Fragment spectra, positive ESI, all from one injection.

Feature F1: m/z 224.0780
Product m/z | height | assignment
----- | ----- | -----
178.0724 | 100 | C7H8N5O+ (loss of CH2O2)
187.0936 | 4 | 
224.0782 | 28 | C8H10N5O3+ precursor
Tentatively 2-[(6-oxo-1,7-dihydropurin-2-yl)amino]propanoic acid, CC(Nc1nc2nc[nH]c2c(=O)[nH]1)C(=O)O (C8H9N5O3, [M+H]+). Elutes at 336 s.
Candidates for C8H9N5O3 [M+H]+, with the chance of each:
  2-[(6-oxo-1,7-dihydropurin-2-yl)amino]propanoic acid, CC(Nc1nc2nc[nH]c2c(=O)[nH]1)C(=O)O: 0.54
  other: 0.46

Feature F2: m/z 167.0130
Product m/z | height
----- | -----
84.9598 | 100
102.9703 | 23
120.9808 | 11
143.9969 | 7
Likely inorganic or metal-containing ion. Elutes at 348 s.

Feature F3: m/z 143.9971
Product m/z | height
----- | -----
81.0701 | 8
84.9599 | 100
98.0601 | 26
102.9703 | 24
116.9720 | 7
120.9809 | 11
Probably not a sample metabolite as such: calcium adduct ion, CaC3H6NO3+. Elutes at 346 s.

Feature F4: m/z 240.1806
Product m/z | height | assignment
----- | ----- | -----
89.0598 | 49 | C4H9O2+ (loss of C6H17NO3)
107.0703 | 5 | C4H11O3+ from *OCCOCCO
133.0860 | 28 | 
151.0963 | 6 | C6H15O4+ from *OCCOCCOCCO
177.1121 | 6 | C8H17O4+ (loss of C2H9NO)
195.1228 | 100 | C8H19O5+ (loss of C2H7N)
[M+NH4]+ of C10H22O5, probably 3,6,9,12-Tetraoxatetradecan-1-ol, CCOCCOCCOCCOCCO. Elutes at 335 s.
Candidates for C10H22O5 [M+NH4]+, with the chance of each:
  3,6,9,12-Tetraoxatetradecan-1-ol, CCOCCOCCOCCOCCO: 0.73
  other: 0.27

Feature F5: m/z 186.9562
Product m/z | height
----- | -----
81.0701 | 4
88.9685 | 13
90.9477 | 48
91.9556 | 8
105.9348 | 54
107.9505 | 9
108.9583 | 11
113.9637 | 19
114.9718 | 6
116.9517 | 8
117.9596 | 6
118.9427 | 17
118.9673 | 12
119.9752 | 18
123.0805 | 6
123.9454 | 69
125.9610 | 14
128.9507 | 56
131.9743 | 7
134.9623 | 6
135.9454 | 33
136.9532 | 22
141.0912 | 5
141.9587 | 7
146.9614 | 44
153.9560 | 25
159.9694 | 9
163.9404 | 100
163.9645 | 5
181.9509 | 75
Likely inorganic or metal-containing ion. Elutes at 336 s.

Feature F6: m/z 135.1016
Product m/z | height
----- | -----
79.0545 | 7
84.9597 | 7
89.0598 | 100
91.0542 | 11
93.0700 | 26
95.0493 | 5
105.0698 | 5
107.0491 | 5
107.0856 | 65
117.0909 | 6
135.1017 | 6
Tentatively 2-(2-Ethoxyethoxy)ethanol, CCOCCOCCO (C6H14O3, [M+H]+). Elutes at 350 s.

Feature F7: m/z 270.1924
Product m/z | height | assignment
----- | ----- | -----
98.0601 | 8 | C5H8NO+ (loss of C7H16N4O)
113.9638 | 5 | 
128.9507 | 6 | 
183.1490 | 28 | C10H19N2O+ (loss of C2H5N3O)
206.2021 | 4 | 
211.1445 | 78 | C11H19N2O2+ (loss of CH5N3)
253.1660 | 15 | C12H21N4O2+ (loss of NH3)
270.1919 | 100 | C12H24N5O2+ precursor
Tentatively cyclo(L-Leu-Arg), CC(C)CC1NC(=O)C(CCCNC(=N)N)NC1=O or a related isomer (C12H23N5O2, [M+H]+). Likely class: Carboxylic acids and derivatives. Elutes at 338 s.
Candidates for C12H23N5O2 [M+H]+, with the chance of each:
  cyclo(L-Leu-Arg), CC(C)CC1NC(=O)C(CCCNC(=N)N)NC1=O: 0.36
  CCC(C)C1NC(=O)C(CCCNC(=N)N)NC1=O (in silico): 0.08
  other: 0.56

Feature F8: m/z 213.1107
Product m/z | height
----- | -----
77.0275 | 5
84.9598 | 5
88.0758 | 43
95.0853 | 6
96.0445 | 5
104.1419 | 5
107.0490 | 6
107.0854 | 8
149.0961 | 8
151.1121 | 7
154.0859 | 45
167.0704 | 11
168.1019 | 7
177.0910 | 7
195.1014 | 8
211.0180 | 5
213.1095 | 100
By mass alone: 151.1121 C10H15O+, 107.0854 C8H11+, 95.0853 C7H11+, 88.0758 C4H10NO+. Elutes at 338 s.

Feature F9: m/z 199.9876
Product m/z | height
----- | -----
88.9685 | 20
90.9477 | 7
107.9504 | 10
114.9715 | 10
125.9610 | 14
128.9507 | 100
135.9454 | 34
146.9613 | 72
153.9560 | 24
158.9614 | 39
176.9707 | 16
Likely inorganic or metal-containing ion. Elutes at 335 s.

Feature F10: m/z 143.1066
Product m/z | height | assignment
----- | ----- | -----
79.0181 | 75 | 
79.0545 | 9 | C6H7+ (loss of C2H8O2)
81.0701 | 10 | C6H9+ (loss of C2H6O2)
83.0493 | 16 | C5H7O+ (loss of C3H8O)
83.0857 | 17 | C6H11+ (loss of C2H4O2)
85.0649 | 78 | C5H9O+ (loss of C3H6O)
88.0233 | 32 | 
97.0078 | 5 | 
97.0285 | 5 | 
97.0649 | 31 | C6H9O+ (loss of C2H6O)
97.1013 | 45 | C7H13+ (loss of CH2O2)
98.9842 | 7 | 
107.0856 | 100 | C8H11+ (loss of 2 H2O)
118.9674 | 7 | 
120.0236 | 25 | 
125.0235 | 10 | 
125.0598 | 16 | 
125.0962 | 76 | C8H13O+ (loss of H2O)
143.1068 | 28 | C8H15O2+ precursor
Likely formula C8H14O2 ([M+H]+, ion C8H15O2+). Elutes at 336 s.
Candidates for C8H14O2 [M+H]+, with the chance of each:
  octane-2,7-dione, CC(=O)CCCCC(C)=O: 0.05
  3-methylheptane-2,6-dione, CC(=O)CCC(C)C(C)=O: 0.04
  2-methyl-6-oxoheptanal, CC(=O)CCCC(C)C=O: 0.03
  other: 0.88

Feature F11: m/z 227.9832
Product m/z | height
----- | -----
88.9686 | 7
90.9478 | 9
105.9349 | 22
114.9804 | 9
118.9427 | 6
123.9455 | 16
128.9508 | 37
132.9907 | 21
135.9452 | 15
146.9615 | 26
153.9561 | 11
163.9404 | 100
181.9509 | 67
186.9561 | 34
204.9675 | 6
Likely inorganic or metal-containing ion. Elutes at 340 s.

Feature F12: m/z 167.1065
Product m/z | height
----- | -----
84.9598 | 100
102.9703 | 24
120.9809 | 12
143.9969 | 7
Best ion formula, uncertain: C10H15O2+. Some main peaks are unassigned, so the spectrum may be mixed. Elutes at 343 s.

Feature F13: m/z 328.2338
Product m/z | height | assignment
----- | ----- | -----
89.0598 | 70 | C4H9O2+
133.0860 | 56 | C6H13O3+ (loss of C8H21NO4)
177.1124 | 26 | C8H17O4+ (loss of C6H17NO3)
211.1442 | 6 | 
215.1396 | 4 | 
229.1556 | 15 | 
264.1314 | 12 | 
283.1749 | 100 | C12H27O7+ (loss of C2H7N)
Tentatively CCOCCOCCOCCOCCOCCOCCO (C14H30O7, [M+NH4]+). Likely class: Organooxygen compounds. Elutes at 351 s.
Candidates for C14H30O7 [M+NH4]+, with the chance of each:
  CCOCCOCCOCCOCCOCCOCCO: 0.61
  other: 0.39

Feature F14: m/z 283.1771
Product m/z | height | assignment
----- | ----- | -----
89.0598 | 100 | C4H9O2+ from *CCOCCO
133.0861 | 48 | C6H13O3+ from *CCOCCOCCO
177.1122 | 8 | C8H17O4+ from *CCOCCOCCOCCO
265.1404 | 7 | 
[M+H]+ of C12H26O7, probably Hexaethylene glycol, OCCOCCOCCOCCOCCOCCO. Likely class: Organooxygen compounds. Elutes at 350 s.
Candidates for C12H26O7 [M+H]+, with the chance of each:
  Hexaethylene glycol, OCCOCCOCCOCCOCCOCCO: 0.85
  other: 0.15

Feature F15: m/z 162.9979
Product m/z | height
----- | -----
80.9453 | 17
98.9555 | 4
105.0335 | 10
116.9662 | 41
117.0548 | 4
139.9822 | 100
Likely inorganic or metal-containing ion. Elutes at 337 s.

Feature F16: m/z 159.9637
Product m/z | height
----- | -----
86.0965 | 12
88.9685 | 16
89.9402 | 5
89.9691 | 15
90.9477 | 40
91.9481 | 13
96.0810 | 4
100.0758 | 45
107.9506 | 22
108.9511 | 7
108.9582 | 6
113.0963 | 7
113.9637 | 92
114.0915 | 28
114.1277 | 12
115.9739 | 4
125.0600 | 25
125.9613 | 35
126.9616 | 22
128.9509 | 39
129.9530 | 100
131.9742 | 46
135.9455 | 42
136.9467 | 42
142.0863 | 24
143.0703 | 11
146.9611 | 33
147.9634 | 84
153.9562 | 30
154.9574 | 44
Likely inorganic or metal-containing ion. Elutes at 340 s.
